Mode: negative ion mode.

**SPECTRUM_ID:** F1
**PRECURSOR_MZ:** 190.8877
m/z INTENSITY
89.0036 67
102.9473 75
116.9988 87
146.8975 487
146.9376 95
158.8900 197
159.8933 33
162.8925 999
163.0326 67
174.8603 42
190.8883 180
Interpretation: Reads as inorganic or metal-containing ion. Retention time: 35.9 min. Collision energy 21.5.

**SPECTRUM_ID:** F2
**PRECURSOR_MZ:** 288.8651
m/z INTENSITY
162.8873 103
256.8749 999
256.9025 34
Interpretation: Reads as inorganic or metal-containing ion. This scan alone may not settle the call. Retention time: 35.9 min. Collision energy 21.5.

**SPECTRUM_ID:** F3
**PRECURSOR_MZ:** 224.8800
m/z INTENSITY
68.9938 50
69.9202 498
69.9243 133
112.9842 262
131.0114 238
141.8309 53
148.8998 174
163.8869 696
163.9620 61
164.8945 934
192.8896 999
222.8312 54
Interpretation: Reads as inorganic or metal-containing ion. Retention time: 35.9 min. Collision energy 21.5.

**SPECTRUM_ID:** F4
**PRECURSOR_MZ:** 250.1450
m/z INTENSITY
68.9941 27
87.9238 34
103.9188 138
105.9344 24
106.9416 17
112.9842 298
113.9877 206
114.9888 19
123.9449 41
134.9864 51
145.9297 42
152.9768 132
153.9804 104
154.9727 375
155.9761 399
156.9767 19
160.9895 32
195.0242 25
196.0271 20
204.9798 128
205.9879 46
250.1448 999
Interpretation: Reads as inorganic or metal-containing ion. The spectrum may be mixed. Retention time: 35.9 min. Collision energy 21.5.

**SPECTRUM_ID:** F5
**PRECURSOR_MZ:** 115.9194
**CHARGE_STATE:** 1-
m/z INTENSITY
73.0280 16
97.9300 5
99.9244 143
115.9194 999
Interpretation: Reads as inorganic or metal-containing ion. This scan alone may not settle the call. Retention time: 35.9 min. Collision energy 21.5.

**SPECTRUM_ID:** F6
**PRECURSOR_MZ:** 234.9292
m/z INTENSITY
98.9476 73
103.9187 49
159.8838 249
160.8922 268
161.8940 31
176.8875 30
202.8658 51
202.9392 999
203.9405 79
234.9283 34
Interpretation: Reads as inorganic or metal-containing ion. Retention time: 35.9 min. Collision energy 21.5.

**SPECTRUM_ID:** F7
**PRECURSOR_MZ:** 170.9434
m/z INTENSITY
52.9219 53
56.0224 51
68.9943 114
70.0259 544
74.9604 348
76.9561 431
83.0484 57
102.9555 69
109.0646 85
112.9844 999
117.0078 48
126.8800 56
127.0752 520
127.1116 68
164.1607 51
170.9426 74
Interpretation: Reads as inorganic or metal-containing ion. This scan alone may not settle the call. The spectrum may be mixed. Retention time: 35.9 min. Collision energy 21.5.

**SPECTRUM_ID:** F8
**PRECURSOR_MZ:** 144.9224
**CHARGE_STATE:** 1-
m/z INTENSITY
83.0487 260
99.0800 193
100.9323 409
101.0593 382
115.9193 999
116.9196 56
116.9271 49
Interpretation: Reads as inorganic or metal-containing ion. Retention time: 36.0 min. Collision energy 21.5.

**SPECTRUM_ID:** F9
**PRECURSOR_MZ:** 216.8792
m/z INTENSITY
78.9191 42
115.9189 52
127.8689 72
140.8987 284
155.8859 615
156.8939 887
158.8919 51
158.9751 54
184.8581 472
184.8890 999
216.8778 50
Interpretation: Reads as inorganic or metal-containing ion. Retention time: 36.0 min. Collision energy 21.5.

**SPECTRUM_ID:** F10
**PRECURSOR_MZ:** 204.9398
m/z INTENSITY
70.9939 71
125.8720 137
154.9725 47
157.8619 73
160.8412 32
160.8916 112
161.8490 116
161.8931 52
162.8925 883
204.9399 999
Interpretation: Reads as inorganic or metal-containing ion. Retention time: 36.0 min. Collision energy 21.5.

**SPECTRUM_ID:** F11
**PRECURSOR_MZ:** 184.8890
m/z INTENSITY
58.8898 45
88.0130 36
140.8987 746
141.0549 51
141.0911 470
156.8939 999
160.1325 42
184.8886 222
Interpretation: Precursor loses CO to 156.8939, CO2 to 140.8987. No confident formula. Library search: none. Retention time: 36.0 min. Collision energy 21.5.

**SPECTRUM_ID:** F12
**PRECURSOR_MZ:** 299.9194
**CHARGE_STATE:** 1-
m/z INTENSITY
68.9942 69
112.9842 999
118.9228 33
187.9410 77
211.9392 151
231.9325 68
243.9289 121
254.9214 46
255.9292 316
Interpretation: Reads as inorganic or metal-containing ion. Retention time: 36.0 min. Collision energy 21.5.

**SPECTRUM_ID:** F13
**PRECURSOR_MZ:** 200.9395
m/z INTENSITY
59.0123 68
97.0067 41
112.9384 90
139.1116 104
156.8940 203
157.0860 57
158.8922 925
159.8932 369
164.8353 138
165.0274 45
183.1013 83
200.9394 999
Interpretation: Reads as inorganic or metal-containing ion. The spectrum may be mixed. Retention time: 36.0 min. Collision energy 21.5.

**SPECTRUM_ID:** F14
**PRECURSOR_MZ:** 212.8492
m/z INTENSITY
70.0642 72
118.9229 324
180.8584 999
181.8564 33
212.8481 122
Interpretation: Reads as inorganic or metal-containing ion. The spectrum may be mixed. Retention time: 36.0 min. Collision energy 21.5.

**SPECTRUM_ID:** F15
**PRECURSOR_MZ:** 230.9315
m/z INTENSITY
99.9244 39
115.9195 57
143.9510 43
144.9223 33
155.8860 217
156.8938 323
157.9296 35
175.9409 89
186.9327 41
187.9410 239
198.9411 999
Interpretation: Reads as inorganic or metal-containing ion. Retention time: 36.0 min. Collision energy 21.5.

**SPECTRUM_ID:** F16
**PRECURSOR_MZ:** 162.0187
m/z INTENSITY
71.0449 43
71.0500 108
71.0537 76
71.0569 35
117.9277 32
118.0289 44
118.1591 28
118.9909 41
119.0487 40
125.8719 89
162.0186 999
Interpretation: Reads as inorganic or metal-containing ion. This scan alone may not settle the call. The spectrum may be mixed. Retention time: 36.0 min. Collision energy 21.5.

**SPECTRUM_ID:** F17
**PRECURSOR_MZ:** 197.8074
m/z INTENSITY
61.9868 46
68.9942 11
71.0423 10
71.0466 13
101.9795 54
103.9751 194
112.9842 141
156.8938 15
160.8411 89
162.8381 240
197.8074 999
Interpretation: Reads as inorganic or metal-containing ion. Retention time: 36.0 min. Collision energy 21.5.

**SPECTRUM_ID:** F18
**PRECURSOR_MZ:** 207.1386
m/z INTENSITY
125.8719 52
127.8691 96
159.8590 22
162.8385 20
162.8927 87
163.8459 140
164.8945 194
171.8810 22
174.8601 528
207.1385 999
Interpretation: The ion is C13H19O2-. May be an in-source fragment. The spectrum may be mixed. Retention time: 36.0 min. Collision energy 21.5.

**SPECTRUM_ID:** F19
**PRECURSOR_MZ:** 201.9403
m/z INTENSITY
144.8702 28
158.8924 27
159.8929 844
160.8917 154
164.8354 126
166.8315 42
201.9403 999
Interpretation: Reads as inorganic or metal-containing ion. Retention time: 36.0 min. Collision energy 21.5.

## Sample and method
Source: Solanum lycopersicum
MS platform: Thermo Q Exactive Plus Orbitrap
Treatment: control (no waterlogging)
Extract: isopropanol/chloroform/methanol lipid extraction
Strain: Moneymaker
Method: C30 reversed phase, negative mode
Material: roots
This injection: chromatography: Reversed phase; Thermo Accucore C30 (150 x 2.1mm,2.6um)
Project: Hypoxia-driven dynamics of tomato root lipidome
